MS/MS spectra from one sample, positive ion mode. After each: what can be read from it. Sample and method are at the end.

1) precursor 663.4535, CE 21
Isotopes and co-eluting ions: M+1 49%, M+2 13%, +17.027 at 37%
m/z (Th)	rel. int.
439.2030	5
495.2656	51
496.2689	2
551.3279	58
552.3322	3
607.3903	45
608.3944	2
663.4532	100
[M+H]+ of C42H63O4P, probably Tris(2,4-di-tert-butylphenyl)phosphate, CC(C)(C)c1ccc(OP(=O)(Oc2ccc(C(C)(C)C)cc2C(C)(C)C)Oc2ccc(C(C)(C)C)cc2C(C)(C)C)c(C(C)(C)C)c1. Class: Organic phosphoric acids and derivatives. Confidence 0.81. It comes off at 18.8 min.
Chance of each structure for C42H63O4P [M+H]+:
Tris(2,4-di-tert-butylphenyl)phosphate, CC(C)(C)c1ccc(OP(=O)(Oc2ccc(C(C)(C)C)cc2C(C)(C)C)Oc2ccc(C(C)(C)C)cc2C(C)(C)C)c(C(C)(C)C)c1, p=0.81
none of these, p=0.19
Peak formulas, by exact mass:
439.2030: C26H32O4P+
495.2656: C30H40O4P+
551.3279: C34H48O4P+
607.3903: C38H56O4P+ loss of C4H8
663.4532: C42H64O4P+ precursor

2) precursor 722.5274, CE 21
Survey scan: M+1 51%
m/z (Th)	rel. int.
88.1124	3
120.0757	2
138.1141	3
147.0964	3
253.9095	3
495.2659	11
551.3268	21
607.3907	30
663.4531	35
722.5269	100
Mass differences fit C3H9N to 663.4531. Ranked ion formulas (unconfirmed): C45H73NO4P+, score 0.39. It comes off at 18.8 min.

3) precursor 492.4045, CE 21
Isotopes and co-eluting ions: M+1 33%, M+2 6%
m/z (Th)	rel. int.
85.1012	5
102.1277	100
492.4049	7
[M+H]+ of C30H53NO4; best candidate, uncertain: CCCCCCNC(=O)CCC(C)C1CCC2C3C(O)CC4CC(O)CCC4(C)C3CC(O)C12C. Confidence 0.51. It comes off at 18.6 min.
Chance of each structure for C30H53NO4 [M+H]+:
CCCCCCNC(=O)CCC(C)C1CCC2C3C(O)CC4CC(O)CCC4(C)C3CC(O)C12C, p=0.51
CCCCCCNC(=O)CCC(C)C1CCC2C3C(O)C(O)C4CC(O)CCC4(C)C3CCC12C (in silico), p=0.04
none of these, p=0.45
Peak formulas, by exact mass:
85.1012: C6H13+
102.1277: C6H16N+
492.4049: C30H54NO4+ precursor

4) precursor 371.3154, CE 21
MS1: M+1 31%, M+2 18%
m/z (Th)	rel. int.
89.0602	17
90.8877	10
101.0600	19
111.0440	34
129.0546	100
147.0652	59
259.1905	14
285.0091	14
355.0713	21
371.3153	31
[M+H]+ of C22H42O4, probably Di(2-ethylhexyl) adipate, CCCCC(CC)COC(=O)CCCCC(=O)OCC(CC)CCCC. Class: Fatty Acyls. Confidence 0.74. It comes off at 18.7 min.
Chance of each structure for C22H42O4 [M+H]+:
Di(2-ethylhexyl) adipate, CCCCC(CC)COC(=O)CCCCC(=O)OCC(CC)CCCC, p=0.74
Dioctyl adipate, CCCCCCCCOC(=O)CCCCC(=O)OCCCCCCCC, p=0.07
none of these, p=0.19
Peak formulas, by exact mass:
101.0600: C5H9O2+
111.0440: C6H7O2+
129.0546: C6H9O3+
147.0652: C6H11O4+
259.1905: C14H27O4+ (*OC(=O)CCCCC(=O)OCC(CC)CCCC)
371.3153: C22H43O4+ precursor

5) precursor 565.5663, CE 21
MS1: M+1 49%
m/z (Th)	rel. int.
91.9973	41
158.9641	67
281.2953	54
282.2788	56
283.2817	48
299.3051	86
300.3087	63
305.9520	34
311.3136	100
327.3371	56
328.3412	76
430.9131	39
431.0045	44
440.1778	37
Ion formula C36H73N2O2+; adduct and structure open. Much of the strong signal is not assigned to this ion. It comes off at 18.8 min.

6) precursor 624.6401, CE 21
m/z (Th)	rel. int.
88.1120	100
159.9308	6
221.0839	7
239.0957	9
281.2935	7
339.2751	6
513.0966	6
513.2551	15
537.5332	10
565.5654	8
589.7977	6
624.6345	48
No annotation. It comes off at 18.7 min.

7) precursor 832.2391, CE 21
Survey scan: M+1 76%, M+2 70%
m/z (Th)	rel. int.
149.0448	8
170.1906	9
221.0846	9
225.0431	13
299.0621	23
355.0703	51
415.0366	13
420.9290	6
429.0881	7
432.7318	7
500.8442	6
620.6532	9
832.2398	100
Likely siloxane background ion. Confidence 0.95. It comes off at 18.6 min.

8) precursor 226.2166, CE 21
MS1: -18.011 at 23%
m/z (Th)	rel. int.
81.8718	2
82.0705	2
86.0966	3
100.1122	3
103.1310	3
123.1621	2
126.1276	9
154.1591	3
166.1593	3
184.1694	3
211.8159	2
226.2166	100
Best ion formula, uncertain: C14H28NO+. Confidence 0.84. It comes off at 18.6 min.
Peak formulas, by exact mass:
86.0966: C5H12N+
100.1122: C6H14N+
126.1276: C8H16N+
154.1591: C10H20N+ loss of C4H8O
166.1593: C11H20N+ loss of C3H8O
184.1694: C11H22NO+ loss of C3H6
226.2166: C14H28NO+ precursor

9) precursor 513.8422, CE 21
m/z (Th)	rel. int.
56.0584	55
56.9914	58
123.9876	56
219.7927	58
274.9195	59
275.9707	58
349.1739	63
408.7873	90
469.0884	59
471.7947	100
Likely inorganic or metal-containing ion. Confidence 0.65. It comes off at 18.7 min.

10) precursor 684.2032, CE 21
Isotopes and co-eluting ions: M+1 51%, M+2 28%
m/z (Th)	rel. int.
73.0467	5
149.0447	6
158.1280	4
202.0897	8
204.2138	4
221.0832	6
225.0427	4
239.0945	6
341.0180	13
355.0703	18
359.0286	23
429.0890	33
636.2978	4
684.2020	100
Likely siloxane background ion. Confidence 0.95. It comes off at 18.7 min.

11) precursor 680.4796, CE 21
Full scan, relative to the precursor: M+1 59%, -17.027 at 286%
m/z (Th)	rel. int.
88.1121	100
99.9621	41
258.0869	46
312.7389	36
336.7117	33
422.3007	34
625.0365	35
Ion formula C42H67NO4P+; adduct and structure open. This ion alone may not settle the call. It comes off at 18.6 min.

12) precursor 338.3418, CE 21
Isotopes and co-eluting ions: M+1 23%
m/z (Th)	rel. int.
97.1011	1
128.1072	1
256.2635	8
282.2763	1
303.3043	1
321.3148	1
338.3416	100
C22H44NO+; most likely C22H43NO as [M+H]+. No structure assigned. Confidence 0.74. It comes off at 18.7 min.
Chance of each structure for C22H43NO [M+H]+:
N-cyclohexylhexadecanamide, CCCCCCCCCCCCCCCC(=O)NC1CCCCC1, p=0.11
none of these, p=0.89
Peak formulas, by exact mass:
97.1011: C7H13+
128.1072: C7H14NO+
256.2635: C16H34NO+ loss of C6H10
303.3043: C22H39+ loss of H2O + NH3
321.3148: C22H41O+ loss of NH3
338.3416: C22H44NO+ precursor

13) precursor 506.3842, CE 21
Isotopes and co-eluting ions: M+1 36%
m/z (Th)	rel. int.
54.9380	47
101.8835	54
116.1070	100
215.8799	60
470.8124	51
Best ion formula, uncertain: C30H52NO5+. Much of the strong signal is not assigned to this ion. It comes off at 18.6 min.

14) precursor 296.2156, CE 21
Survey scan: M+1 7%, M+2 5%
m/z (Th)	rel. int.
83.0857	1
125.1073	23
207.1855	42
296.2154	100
Ranked ion formulas (unconfirmed): C16H30N3S+, score 0.88. If right, neutral C16H29N3S, [M+H]+. Assuming C16H30N3S+: peaks explained: 207.1855 C13H23N2+, 125.1073 C7H13N2+. It comes off at 18.7 min.

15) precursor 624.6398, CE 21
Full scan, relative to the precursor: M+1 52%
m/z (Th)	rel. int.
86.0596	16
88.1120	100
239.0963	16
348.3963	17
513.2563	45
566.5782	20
No confident match or formula. It comes off at 18.7 min.

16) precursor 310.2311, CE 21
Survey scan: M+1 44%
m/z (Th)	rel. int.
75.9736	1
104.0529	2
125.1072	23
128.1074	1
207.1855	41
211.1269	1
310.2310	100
Not annotated. It comes off at 18.6 min.

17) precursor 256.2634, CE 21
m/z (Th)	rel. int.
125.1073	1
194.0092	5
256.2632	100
Ion formula C16H34NO+; adduct and structure open. Possibly formed in the source. The spectrum may be mixed. It comes off at 18.7 min.

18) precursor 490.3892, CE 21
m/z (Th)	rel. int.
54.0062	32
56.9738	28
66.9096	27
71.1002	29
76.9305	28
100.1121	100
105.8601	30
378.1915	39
Best ion formula, uncertain: C30H52NO4+. Much of the strong signal is not assigned to this ion. It comes off at 18.7 min.

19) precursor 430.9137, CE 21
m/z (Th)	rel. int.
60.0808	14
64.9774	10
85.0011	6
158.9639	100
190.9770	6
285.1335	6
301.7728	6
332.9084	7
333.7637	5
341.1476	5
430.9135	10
Likely inorganic or metal-containing ion. A better scan would help confirm this. Confidence 0.78. It comes off at 18.8 min.

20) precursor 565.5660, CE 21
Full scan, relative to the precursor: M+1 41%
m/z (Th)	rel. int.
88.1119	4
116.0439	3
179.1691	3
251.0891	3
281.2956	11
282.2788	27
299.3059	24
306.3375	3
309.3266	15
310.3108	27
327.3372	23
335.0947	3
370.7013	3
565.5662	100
Likely N-[2-(hexadecanoylamino)ethyl]octadecanamide, CCCCCCCCCCCCCCCCCC(=O)NCCNC(=O)CCCCCCCCCCCCCCC or a close isomer (C36H72N2O2, [M+H]+). Confidence 0.72. It comes off at 18.7 min.
Chance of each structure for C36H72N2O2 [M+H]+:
N-[2-(hexadecanoylamino)ethyl]octadecanamide, CCCCCCCCCCCCCCCCCC(=O)NCCNC(=O)CCCCCCCCCCCCCCC, p=0.72
none of these, p=0.28
Peak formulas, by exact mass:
88.1119: C5H14N+
281.2956: C18H37N2+
282.2788: C18H36NO+
299.3059: C18H39N2O+
309.3266: C20H41N2+
310.3108: C20H40NO+
327.3372: C20H43N2O+
565.5662: C36H73N2O2+ precursor

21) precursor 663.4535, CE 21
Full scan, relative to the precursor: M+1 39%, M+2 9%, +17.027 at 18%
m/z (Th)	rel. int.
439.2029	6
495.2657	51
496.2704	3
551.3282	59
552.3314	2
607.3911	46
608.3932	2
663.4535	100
[M+H]+ of C42H63O4P, probably Tris(2,4-di-tert-butylphenyl)phosphate, CC(C)(C)c1ccc(OP(=O)(Oc2ccc(C(C)(C)C)cc2C(C)(C)C)Oc2ccc(C(C)(C)C)cc2C(C)(C)C)c(C(C)(C)C)c1. Class: Organic phosphoric acids and derivatives. Confidence 0.81. It comes off at 18.6 min.
Chance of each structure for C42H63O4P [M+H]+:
Tris(2,4-di-tert-butylphenyl)phosphate, CC(C)(C)c1ccc(OP(=O)(Oc2ccc(C(C)(C)C)cc2C(C)(C)C)Oc2ccc(C(C)(C)C)cc2C(C)(C)C)c(C(C)(C)C)c1, p=0.81
none of these, p=0.19
Peak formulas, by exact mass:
439.2029: C26H32O4P+
495.2657: C30H40O4P+
551.3282: C34H48O4P+
607.3911: C38H56O4P+ loss of C4H8
663.4535: C42H64O4P+ precursor

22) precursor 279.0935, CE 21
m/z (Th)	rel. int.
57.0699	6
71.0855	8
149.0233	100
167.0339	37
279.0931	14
Unknown. The spectrum may be mixed. It comes off at 18.6 min.

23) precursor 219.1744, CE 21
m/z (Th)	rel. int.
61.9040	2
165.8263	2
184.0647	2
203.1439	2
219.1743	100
Best ion formula, uncertain: C15H23O+. It comes off at 18.7 min.

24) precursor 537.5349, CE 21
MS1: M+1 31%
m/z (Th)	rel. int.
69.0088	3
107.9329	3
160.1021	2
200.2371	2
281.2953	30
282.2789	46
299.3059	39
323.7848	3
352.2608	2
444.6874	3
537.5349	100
Likely N-[2-(hexadecanoylamino)ethyl]hexadecanamide, CCCCCCCCCCCCCCCC(=O)NCCNC(=O)CCCCCCCCCCCCCCC or a close isomer (C34H68N2O2, [M+H]+). Class: Fatty Acyls. Confidence 0.71. It comes off at 18.7 min.
Chance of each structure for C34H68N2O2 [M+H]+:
N-[2-(hexadecanoylamino)ethyl]hexadecanamide, CCCCCCCCCCCCCCCC(=O)NCCNC(=O)CCCCCCCCCCCCCCC, p=0.71
2-hexyl-N-[2-(2-hexyldecanoylamino)ethyl]decanamide, CCCCCCCCC(CCCCCC)C(=O)NCCNC(=O)C(CCCCCC)CCCCCCCC, p=0.04
none of these, p=0.25
Peak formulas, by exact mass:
69.0088: C2HN2O+
200.2371: C13H30N+
281.2953: C18H37N2+
282.2789: C18H36NO+
299.3059: C18H39N2O+
537.5349: C34H69N2O2+ precursor

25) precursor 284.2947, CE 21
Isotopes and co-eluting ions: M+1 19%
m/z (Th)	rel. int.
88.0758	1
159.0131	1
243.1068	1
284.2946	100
Best ion formula, uncertain: C18H38NO+. Possibly formed in the source. It comes off at 18.7 min.

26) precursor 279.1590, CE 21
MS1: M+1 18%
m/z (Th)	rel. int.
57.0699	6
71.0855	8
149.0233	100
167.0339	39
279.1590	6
[M+H]+ of C16H22O4; best candidate, uncertain: MEHP, CCCCC(CC)COC(=O)c1ccccc1C(=O)O. Class: Benzene and substituted derivatives. Confidence 0.67. It comes off at 18.7 min.
Chance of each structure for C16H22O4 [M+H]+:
MEHP, CCCCC(CC)COC(=O)c1ccccc1C(=O)O, p=0.67
Octyl hydrogen phthalate, CCCCCCCCOC(=O)c1ccccc1C(=O)O, p=0.04
none of these, p=0.29
Peak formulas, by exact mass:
57.0699: C4H9+
71.0855: C5H11+
149.0233: C8H5O3+
167.0339: C8H7O4+
279.1590: C16H23O4+ precursor

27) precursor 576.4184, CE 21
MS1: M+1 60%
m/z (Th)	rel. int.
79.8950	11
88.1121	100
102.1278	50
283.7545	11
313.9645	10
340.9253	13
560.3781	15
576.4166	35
Unassigned. It comes off at 18.8 min.

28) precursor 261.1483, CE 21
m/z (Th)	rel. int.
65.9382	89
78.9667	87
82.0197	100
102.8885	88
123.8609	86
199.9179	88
Ion formula C16H21O3+; adduct and structure open. This ion alone may not settle the call. It comes off at 18.6 min.

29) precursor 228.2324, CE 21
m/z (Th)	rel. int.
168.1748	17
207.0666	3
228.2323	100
Ion formula C14H30NO+; adduct and structure open. A better scan would help confirm this. Confidence 0.93. It comes off at 18.6 min.
Peak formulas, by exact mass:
168.1748: C11H22N+ loss of C3H8O
228.2323: C14H30NO+ precursor

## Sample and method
Species: Homo sapiens; human cytomegalovirus
Mass spectrometer: Thermo Orbitrap Exploris 240
Sample: material: cultured primary fibroblast cells; treatment: HCMV infection with vehicle (water); time: 72 hours post infection; strain: primary human foreskin fibroblasts (HFF); method: positive mode, reversed phase C18; sample source: Primary human fibroblast cells (HFF)
Title: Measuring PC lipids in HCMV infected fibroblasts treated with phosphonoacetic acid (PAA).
